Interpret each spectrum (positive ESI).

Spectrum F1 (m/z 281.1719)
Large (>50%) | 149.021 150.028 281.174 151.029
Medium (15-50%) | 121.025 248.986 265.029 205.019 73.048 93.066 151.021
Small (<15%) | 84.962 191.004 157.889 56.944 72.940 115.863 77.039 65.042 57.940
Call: Ion formula C14H26NaO4+; adduct and structure open. Another ion of the same compound would help confirm this. Observed at 30.7 min.

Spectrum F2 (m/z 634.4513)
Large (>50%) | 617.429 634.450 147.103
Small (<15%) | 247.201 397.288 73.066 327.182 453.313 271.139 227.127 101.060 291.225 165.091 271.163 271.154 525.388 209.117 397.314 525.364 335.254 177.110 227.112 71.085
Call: Likely formula C33H60O10 ([M+NH4]+, ion C33H64NO10+). Estimated probability 0.90. Observed at 30.8 min.
Peak assignments: 634.450: C33H64NO10+ precursor; 617.429: C33H61O10+ (loss of NH3); 525.364: C26H53O10+; 327.182: C17H27O6+; 271.154: C14H23O5+; 271.139: C10H23O8+; 227.127: C12H19O4+; 209.117: C12H17O3+; 165.091: C10H13O2+; 147.103: C7H15O3+; 101.060: C5H9O2+

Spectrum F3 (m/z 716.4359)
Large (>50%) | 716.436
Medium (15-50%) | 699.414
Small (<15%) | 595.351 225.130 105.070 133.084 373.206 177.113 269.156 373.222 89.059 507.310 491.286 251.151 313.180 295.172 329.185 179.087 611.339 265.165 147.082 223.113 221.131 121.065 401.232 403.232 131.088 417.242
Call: Neutral losses: NH3 to 699.414. Fragments with one fitting formula: 105.070 C8H9+, 89.059 C4H9O2+. Observed at 30.9 min.

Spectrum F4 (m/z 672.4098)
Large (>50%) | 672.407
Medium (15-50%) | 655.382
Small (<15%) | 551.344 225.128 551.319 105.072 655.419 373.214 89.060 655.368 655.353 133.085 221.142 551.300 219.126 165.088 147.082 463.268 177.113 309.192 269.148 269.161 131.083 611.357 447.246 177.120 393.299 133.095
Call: Neutral losses: NH3 to 655.382. Fragments with one fitting formula: 89.060 C4H9O2+. Possible markers: 89.060 (polyethylene glycol unit). Observed at 31.0 min.

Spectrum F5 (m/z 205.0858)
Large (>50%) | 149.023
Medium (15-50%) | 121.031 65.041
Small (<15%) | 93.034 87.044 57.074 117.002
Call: Likely Monobutyl phthalate, CCCCOC(=O)c1ccccc1C(=O)O (C12H14O4, [M+H-H2O]+). Class: Benzene and substituted derivatives. Estimated probability 0.81. Observed at 31.0 min.
Peak assignments: 149.023: C8H5O3+ from *C(=O)c1ccccc1C(=O)O; 93.034: C6H5O+
Possible structures for C12H14O4 [M+H-H2O]+ (probability): Monobutyl phthalate, CCCCOC(=O)c1ccccc1C(=O)O: 0.81; not listed: 0.19

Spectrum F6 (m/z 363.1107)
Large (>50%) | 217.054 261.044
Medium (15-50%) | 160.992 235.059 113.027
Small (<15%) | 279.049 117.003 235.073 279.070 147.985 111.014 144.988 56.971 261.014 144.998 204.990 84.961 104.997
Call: Reads as metal adduct ion. Estimated probability 0.54. Observed at 31.0 min.

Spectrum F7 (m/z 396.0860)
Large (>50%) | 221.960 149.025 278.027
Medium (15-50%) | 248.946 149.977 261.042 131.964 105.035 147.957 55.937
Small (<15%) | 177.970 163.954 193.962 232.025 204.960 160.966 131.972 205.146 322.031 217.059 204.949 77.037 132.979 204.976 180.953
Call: Reads as inorganic or metal-containing ion. A better scan would help confirm this. Estimated probability 0.78. Observed at 31.0 min.

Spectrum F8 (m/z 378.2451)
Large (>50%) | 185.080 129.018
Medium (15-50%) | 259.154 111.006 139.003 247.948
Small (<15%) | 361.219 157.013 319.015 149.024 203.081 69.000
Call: Tentatively Tributyl citrate, CCCCOC(=O)CC(O)(CC(=O)OCCCC)C(=O)OCCCC (C18H32O7, [M+NH4]+). Class: Carboxylic acids and derivatives. Estimated probability 0.70. Observed at 31.0 min.
Peak assignments: 259.154: C13H23O5+; 185.080: C9H13O4+; 157.013: C6H5O5+; 149.024: C8H5O3+; 129.018: C5H5O4+
Possible structures for C18H32O7 [M+NH4]+ (probability): Tributyl citrate, CCCCOC(=O)CC(O)(CC(=O)OCCCC)C(=O)OCCCC: 0.70; dibutyl 2-(1-butylperoxyethenyl)-2-hydroxybutanedioate, C=C(OOCCCC)C(O)(CC(=O)OCCCC)C(=O)OCCCC: 0.08; tris(2-methylpropyl) 2-hydroxypropane-1,2,3-tricarboxylate, CC(C)COC(=O)CC(O)(CC(=O)OCC(C)C)C(=O)OCC(C)C: 0.07; CCCCOC(=O)CC(O)(CC(=O)OCC(C)C)C(=O)OCCCC: 0.04; tributyl 1-hydroxypropane-1,2,3-tricarboxylate, CCCCOC(=O)CC(C(=O)OCCCC)C(O)C(=O)OCCCC: 0.03; not listed: 0.08

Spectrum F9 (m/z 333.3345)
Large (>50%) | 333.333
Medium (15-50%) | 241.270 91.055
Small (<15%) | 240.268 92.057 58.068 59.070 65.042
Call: Ion formula C23H42N+; adduct and structure open. What was isolated is the M+1 isotope of that ion. Observed at 31.1 min.

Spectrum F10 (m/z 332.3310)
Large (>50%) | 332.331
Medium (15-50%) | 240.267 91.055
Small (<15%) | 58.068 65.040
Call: [M]+ of C23H42N; probably Benzyl-dimethyl-tetradecylammonium, CCCCCCCCCCCCCC[N+](C)(C)Cc1ccccc1 or a near isomer. Class: Benzene and substituted derivatives. Estimated probability 0.80. Observed at 31.1 min.
Peak assignments: 332.331: C23H42N+ precursor; 240.267: C16H34N+ (loss of C7H8); 91.055: C7H7+
Possible structures for C23H42N [M]+ (probability): Benzyl-dimethyl-tetradecylammonium, CCCCCCCCCCCCCC[N+](C)(C)Cc1ccccc1: 0.80; not listed: 0.20

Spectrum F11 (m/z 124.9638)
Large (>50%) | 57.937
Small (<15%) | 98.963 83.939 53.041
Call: Reads as inorganic or metal-containing ion. Estimated probability 0.80. Observed at 31.2 min.

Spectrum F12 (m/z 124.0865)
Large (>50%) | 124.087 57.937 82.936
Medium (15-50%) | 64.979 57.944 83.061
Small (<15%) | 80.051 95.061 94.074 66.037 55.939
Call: Fragments with one fitting formula: 95.061 C5H7N2+, 83.061 C4H7N2+. Observed at 31.2 min.

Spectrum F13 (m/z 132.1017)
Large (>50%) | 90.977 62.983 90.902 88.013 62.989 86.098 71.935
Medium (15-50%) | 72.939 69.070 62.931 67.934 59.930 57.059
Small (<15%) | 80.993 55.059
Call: Likely formula C6H13NO2 ([M+H]+, ion C6H14NO2+). Some main peaks are unassigned, so the spectrum may be mixed. Observed at 31.2 min.

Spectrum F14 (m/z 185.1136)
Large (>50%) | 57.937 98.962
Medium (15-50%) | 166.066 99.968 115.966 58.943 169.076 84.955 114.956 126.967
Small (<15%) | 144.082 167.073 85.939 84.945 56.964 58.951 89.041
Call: Reads as inorganic or metal-containing ion. Estimated probability 0.80. Observed at 31.2 min.

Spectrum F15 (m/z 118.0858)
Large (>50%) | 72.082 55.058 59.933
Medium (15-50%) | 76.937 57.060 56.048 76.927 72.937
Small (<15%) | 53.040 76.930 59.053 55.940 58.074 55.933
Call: Ion formula C5H12NO2+; adduct and structure open. Some main peaks are unassigned, so the spectrum may be mixed. Observed at 31.2 min.

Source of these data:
Source given for the study: vinegar
Acquired on: Agilent 5977B,  TripleTOF5600
Sample: material: commercial vinegar
Data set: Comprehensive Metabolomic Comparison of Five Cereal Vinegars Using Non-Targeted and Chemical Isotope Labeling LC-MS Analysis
